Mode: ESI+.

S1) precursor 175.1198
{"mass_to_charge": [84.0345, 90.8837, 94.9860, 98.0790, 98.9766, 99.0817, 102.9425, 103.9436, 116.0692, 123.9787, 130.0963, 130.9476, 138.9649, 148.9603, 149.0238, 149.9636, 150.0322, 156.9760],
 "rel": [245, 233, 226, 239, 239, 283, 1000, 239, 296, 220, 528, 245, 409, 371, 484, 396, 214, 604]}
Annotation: Small ions: 99.0817 C6H11O+. No formula scored well. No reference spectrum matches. Observed at 0.3 min.

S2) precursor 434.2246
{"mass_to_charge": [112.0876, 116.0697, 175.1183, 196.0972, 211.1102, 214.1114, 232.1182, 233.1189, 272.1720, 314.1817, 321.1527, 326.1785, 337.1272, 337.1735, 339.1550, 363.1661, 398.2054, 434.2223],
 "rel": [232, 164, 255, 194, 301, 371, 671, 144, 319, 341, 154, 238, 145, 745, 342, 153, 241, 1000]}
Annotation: Losses from the precursor: 2 H2O to 398.2054, C6H10O5 to 272.1720. Small ions: 116.0697 C5H10NO2+. No formula scored well. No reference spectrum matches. Observed at 0.4 min.

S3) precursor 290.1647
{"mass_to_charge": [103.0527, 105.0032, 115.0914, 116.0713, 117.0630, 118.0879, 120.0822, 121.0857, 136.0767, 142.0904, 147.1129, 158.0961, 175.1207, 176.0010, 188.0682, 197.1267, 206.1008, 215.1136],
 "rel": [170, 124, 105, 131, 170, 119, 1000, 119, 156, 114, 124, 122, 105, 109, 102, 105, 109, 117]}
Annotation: Small ions: 120.0822 C8H10N+, 118.0879 C5H12NO2+, 116.0713 C5H10NO2+. Possible markers: 120.0822 (phenylalanine immonium). No formula scored well. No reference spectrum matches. Observed at 1.6 min.

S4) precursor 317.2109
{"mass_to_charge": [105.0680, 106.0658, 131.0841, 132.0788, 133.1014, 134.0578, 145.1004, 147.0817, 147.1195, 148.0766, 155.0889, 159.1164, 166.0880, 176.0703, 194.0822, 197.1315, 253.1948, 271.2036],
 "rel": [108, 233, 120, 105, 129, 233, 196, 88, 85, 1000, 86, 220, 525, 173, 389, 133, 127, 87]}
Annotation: Ion C20H29O3+, likely [M+H]+ of C20H28O3; structure open. Much of the strong signal is not assigned to this ion. Observed at 2.2 min.

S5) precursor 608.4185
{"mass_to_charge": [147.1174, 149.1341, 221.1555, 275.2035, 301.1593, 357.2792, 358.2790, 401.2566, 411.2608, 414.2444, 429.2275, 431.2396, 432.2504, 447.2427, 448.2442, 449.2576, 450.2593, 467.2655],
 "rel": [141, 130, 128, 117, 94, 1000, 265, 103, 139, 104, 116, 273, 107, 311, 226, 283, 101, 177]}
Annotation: Small ions: 149.1341 C11H17+, 147.1174 C11H15+. No formula scored well. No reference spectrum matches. Observed at 3.3 min.

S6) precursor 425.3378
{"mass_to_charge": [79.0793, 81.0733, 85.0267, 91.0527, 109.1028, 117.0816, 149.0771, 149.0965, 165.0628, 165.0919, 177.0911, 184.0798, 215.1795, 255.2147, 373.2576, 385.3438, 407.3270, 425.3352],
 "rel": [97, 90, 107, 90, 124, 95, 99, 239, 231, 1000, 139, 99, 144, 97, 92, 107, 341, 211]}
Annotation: Losses from the precursor: H2O to 407.3270. Small ions: 109.1028 C8H13+. Formula candidates: C27H46NaO2+, score 0.11. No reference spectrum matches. Observed at 4.6 min.

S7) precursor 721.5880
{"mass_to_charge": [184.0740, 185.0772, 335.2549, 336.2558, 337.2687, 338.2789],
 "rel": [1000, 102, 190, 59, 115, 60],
 "assignment": ["C5H15NO4P+", "", "", "", "", ""]}
Annotation: Ion C39H82N2O7P+, likely [M+H]+ of C39H81N2O7P; structure open. Observed at 5.2 min.

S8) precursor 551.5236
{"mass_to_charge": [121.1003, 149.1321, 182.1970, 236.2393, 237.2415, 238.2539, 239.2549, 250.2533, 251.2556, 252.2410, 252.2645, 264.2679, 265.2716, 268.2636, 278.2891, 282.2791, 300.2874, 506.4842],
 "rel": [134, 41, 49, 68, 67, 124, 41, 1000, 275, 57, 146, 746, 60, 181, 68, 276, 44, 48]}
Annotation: Probably Cer 35:2;O2, C35H67NO3, as [M+H]+. The selected precursor is its M+1 isotope peak. Observed at 7.0 min.

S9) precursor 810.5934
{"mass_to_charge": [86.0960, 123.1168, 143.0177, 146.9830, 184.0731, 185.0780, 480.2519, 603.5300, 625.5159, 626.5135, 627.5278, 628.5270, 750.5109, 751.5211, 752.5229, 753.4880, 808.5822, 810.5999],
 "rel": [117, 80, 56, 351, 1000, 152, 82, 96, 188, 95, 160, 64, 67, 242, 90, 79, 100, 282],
 "assignment": ["C5H12N+", "C9H15+", "", "", "C5H15NO4P+", "", "", "", "", "", "", "", "", "", "", "", "", "C46H85NO8P+ precursor"]}
Annotation: Ion C46H85NO8P+, likely [M+H]+ of C46H84NO8P; structure open. Likely class: Glycerophospholipids. Observed at 8.0 min.

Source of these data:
Source: Mus musculus
Mass spectrometer: impact
Genotype: ApoE knockout
Material: feces
Project: ApoE-Knockout Mice Hypoxia Antibiotics
Tags: Fecal, Mouse, Hypoxia
